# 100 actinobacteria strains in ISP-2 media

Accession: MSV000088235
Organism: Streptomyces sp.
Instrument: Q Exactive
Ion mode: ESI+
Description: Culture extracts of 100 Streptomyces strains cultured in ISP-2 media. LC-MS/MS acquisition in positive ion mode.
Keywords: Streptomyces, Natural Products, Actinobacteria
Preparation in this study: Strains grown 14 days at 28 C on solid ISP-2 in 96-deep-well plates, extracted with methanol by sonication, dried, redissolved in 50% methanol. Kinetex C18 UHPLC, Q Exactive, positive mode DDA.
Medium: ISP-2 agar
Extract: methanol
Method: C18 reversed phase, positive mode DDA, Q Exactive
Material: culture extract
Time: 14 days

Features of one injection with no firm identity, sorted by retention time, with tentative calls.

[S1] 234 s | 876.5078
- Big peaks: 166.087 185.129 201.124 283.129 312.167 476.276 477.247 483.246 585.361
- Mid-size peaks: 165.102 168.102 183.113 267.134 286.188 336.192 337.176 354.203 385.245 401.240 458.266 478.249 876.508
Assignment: Unassigned.

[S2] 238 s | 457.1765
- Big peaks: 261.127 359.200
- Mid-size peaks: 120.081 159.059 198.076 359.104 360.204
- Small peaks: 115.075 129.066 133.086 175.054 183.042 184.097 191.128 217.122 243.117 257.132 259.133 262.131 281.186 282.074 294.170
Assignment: Tentatively hexanoyl-4'-phosphopantetheine, CCCCCC(=O)SCCNC(=O)CCNC(=O)C(O)C(C)(C)COP(=O)(O)O (C17H33N2O8PS, [M+H]+). Confidence 0.51.
Peak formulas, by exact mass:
  359.200 C17H31N2O4S+ loss of H3PO4
  359.104 C11H24N2O7PS+ loss of C6H10O
  261.127 C11H21N2O3S+ loss of C6H13O5P
  198.076 C9H12NO4+
  184.097 C9H14NO3+
  159.059 C6H11N2OS+
  120.081 C8H10N+
Candidates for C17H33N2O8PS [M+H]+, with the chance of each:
  hexanoyl-4'-phosphopantetheine, CCCCCC(=O)SCCNC(=O)CCNC(=O)C(O)C(C)(C)COP(=O)(O)O, p=51%
  CCCCCC(=O)SCCNC(=O)C(C)NC(=O)C(O)C(C)(C)COP(=O)(O)O, p=5%
  not listed, p=44%

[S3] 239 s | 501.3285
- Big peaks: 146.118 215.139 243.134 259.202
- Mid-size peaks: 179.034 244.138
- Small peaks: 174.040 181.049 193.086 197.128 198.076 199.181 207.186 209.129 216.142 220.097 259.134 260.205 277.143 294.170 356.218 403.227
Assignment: Ion formula probably C24H45N4O7+. Confidence 0.57.
Peak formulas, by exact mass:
  356.218 C17H30N3O5+ loss of C7H15NO2
  259.202 C13H27N2O3+
  243.134 C11H19N2O4+
  215.139 C10H19N2O3+
  198.076 C9H12NO4+
  179.034 C9H7O4+
  146.118 C7H16NO2+
